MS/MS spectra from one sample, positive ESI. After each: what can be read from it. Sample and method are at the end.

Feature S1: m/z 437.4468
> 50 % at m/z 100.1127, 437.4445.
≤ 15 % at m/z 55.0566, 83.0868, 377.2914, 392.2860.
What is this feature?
Low-mass fragments fit 100.1127 C6H14N+. Tentative formulas, best first: C28H57N2O+ (score 0.33, explains 46%). Retention time: 267 s.

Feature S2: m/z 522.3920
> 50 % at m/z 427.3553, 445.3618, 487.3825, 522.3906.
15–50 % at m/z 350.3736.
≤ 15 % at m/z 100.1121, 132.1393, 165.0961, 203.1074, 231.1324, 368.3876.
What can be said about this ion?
Best ion formula, uncertain: C27H57NO6P+. This scan alone may not settle the call. Retention time: 285 s.

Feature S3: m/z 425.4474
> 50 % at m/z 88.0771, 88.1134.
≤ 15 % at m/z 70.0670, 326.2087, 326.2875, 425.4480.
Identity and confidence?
Best ion formula, uncertain: C27H57N2O+. This scan alone may not settle the call. Retention time: 266 s.

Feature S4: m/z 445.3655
> 50 % at m/z 428.3657 [C29H48O2+•], 445.3672 [C29H49O3+ (precursor)].
15–50 % at m/z 427.3559 [C29H47O2+ loss of H2O].
≤ 15 % at m/z 137.0579, 139.0733, 163.0760, 164.0914, 165.0922 [C10H13O2+], 177.0912, 193.1174, 203.1062 [C13H15O2+], 217.1193, 217.9678, 280.9623, 280.9768, 297.0294, 319.2735, 329.2783, 341.0211, 345.2715, 361.2655, 362.2252, 385.0100, 385.3416, 400.2660, 403.3628, 410.3789, 417.3716 [C28H49O2+ loss of CO].
Which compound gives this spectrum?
Best ion formula, uncertain: C29H49O3+. Retention time: 288 s.
Candidates for C29H48O3 [M+H]+, with the chance of each: CCC(CCC(C)C1CCC2=C3C(O)C4OC45CC(O)CCC5(C)C3CCC21C)C(C)C: 16%; CC(CCC(C)C1CCC2C3=CC(O)C4(O)CC(O)CCC4(C)C3CCC21C)C1CC1C: 4%; other: 80%

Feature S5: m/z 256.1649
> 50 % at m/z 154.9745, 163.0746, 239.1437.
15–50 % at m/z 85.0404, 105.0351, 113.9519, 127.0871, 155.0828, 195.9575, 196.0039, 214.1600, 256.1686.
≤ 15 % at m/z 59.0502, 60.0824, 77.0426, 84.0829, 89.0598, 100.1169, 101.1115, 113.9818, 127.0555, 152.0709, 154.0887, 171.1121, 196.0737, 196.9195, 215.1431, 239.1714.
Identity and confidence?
Best ion formula, uncertain: C12H22N3O3+. This scan alone may not settle the call. Retention time: 287 s.

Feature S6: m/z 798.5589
> 50 % at m/z 798.5615 [C44H81NO9P+ (precursor)].
15–50 % at m/z 780.5524 [C44H79NO8P+ loss of H2O].
≤ 15 % at m/z 184.0734 [C5H15NO4P+], 391.2813, 538.5189 [C34H68NO3+], 556.5327 [C34H70NO4+], 639.5035, 657.4871 [C37H70O7P+], 698.5588, 713.5027, 718.5781.
Identity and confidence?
A weak lead: PC 36:4;O, C44H80NO9P, [M+H]+. Retention time: 284 s.

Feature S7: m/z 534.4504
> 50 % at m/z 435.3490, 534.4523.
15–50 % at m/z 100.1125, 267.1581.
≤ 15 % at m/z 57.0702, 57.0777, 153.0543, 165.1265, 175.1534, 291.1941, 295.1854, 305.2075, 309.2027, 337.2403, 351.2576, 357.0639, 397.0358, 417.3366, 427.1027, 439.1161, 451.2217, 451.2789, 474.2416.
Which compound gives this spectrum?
Low-mass fragments fit 100.1125 C6H14N+. Tentative formulas, best first: C33H60NO4+ (score 0.37, explains 35%). Retention time: 270 s.

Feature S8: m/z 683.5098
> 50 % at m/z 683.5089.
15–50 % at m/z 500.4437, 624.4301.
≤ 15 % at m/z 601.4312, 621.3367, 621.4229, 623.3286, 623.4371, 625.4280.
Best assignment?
The ion is C36H73N2NaO6P+. This scan alone may not settle the call. Retention time: 283 s.

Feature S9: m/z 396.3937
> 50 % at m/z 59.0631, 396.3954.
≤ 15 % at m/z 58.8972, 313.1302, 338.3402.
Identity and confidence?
Best ion formula, uncertain: C24H50N3O+. Another ion of the same compound would help confirm this. Much of the strong signal is not assigned to this ion. Retention time: 269 s.

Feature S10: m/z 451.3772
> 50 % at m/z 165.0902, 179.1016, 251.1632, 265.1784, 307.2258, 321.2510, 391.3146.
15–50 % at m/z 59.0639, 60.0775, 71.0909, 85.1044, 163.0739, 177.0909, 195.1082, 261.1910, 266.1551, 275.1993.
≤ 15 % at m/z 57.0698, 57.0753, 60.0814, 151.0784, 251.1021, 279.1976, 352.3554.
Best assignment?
Low-mass fragments fit 60.0814 C3H10N+, 57.0698 C4H9+. Retention time: 284 s.

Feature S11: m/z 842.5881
> 50 % at m/z 842.5873 [C46H85NO10P+ (precursor)].
15–50 % at m/z 824.5778 [C46H83NO9P+ loss of H2O].
≤ 15 % at m/z 184.0735 [C5H15NO4P+], 702.4662, 782.4651, 806.5513.
What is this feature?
Best ion formula, uncertain: C46H85NO10P+. Retention time: 275 s.

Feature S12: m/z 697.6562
> 50 % at m/z 360.3230 [C22H43NNaO+].
15–50 % at m/z 697.6548 [C44H86N2NaO2+ (precursor)].
≤ 15 % at m/z 360.3616, 514.4395, 637.4294, 638.4230, 638.4446, 638.4665.
What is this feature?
Best ion formula, uncertain: C44H86N2NaO2+. Retention time: 270 s.

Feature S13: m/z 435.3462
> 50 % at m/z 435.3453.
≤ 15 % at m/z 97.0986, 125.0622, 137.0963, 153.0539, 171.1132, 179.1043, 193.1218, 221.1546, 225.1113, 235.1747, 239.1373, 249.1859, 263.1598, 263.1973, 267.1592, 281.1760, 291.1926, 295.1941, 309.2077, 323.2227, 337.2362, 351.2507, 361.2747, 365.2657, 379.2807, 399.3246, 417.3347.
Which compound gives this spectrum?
Best ion formula, uncertain: C27H47O4+. This scan alone may not settle the call. Retention time: 269 s.

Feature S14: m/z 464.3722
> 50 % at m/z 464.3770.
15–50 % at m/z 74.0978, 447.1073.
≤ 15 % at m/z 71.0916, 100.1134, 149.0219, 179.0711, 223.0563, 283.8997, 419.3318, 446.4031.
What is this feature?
Best ion formula, uncertain: C28H50NO4+. This scan alone may not settle the call. Retention time: 284 s.

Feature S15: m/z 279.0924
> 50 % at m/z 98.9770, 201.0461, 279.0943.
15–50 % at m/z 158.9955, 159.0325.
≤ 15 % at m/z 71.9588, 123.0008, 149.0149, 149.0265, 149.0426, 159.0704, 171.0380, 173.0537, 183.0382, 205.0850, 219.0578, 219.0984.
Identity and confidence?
The ion is C18H16OP+. Retention time: 284 s.

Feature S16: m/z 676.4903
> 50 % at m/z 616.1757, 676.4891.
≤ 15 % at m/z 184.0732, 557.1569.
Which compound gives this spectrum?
The ion is C36H71NO8P+. This scan alone may not settle the call. Much of the strong signal is not assigned to this ion. Retention time: 279 s.

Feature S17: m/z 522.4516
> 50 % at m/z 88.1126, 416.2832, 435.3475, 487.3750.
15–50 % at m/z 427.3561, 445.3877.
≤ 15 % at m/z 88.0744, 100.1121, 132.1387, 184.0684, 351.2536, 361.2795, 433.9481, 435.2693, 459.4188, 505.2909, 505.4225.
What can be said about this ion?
Low-mass fragments fit 132.1387 C7H18NO+, 100.1121 C6H14N+, 88.1126 C5H14N+. Retention time: 270 s.

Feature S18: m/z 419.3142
> 50 % at m/z 149.0232 [C8H5O3+], 419.3145 [C26H43O4+ (precursor)].
15–50 % at m/z 71.0871, 275.1641 [C17H23O3+], 293.1810.
≤ 15 % at m/z 57.0744, 85.0980, 85.1036, 88.1106, 121.0284 [C7H5O2+], 127.1473, 167.0366, 276.1363, 280.9250, 298.9706, 336.1837, 363.1728, 377.2302.
Identity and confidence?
The ion is C26H43O4+. Class: Benzene and substituted derivatives. This scan alone may not settle the call. Retention time: 274 s.
Candidates for C26H42O4 [M+H]+, with the chance of each: Diisononyl phthalate, CC(C)CCCCCCOC(=O)c1ccccc1C(=O)OCCCCCCC(C)C: 25%; bis(3,4,4-trimethylhexyl) benzene-1,2-dicarboxylate, CCC(C)(C)C(C)CCOC(=O)c1ccccc1C(=O)OCCC(C)C(C)(C)CC: 7%; bis(4,5-dimethylheptyl) benzene-1,2-dicarboxylate, CCC(C)C(C)CCCOC(=O)c1ccccc1C(=O)OCCCC(C)C(C)CC: 7%; other: 61%

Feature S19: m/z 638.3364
> 50 % at m/z 621.3104 [C33H51O7P2+ loss of NH3].
15–50 % at m/z 509.1834, 565.2466 [C29H43O7P2+ loss of C4H11N], 638.3337 [C33H54NO7P2+ (precursor)].
≤ 15 % at m/z 223.0522, 271.2048, 279.1140, 335.1762, 453.1215 [C21H27O7P2+].
What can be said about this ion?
Best ion formula, uncertain: C33H54NO7P2+. Retention time: 279 s.
Candidates for C33H50O7P2 [M+NH4]+, with the chance of each: CC(C)(C)c1ccc(OP2OCC3(CO2)COP(=O)(Oc2ccc(C(C)(C)C)cc2C(C)(C)C)OC3)c(C(C)(C)C)c1: 39%; other: 61%

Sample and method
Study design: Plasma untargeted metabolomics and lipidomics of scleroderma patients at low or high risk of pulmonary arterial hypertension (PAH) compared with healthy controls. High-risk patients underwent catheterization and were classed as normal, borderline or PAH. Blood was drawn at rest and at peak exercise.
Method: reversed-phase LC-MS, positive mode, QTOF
Run type: pooled QC
Dataset: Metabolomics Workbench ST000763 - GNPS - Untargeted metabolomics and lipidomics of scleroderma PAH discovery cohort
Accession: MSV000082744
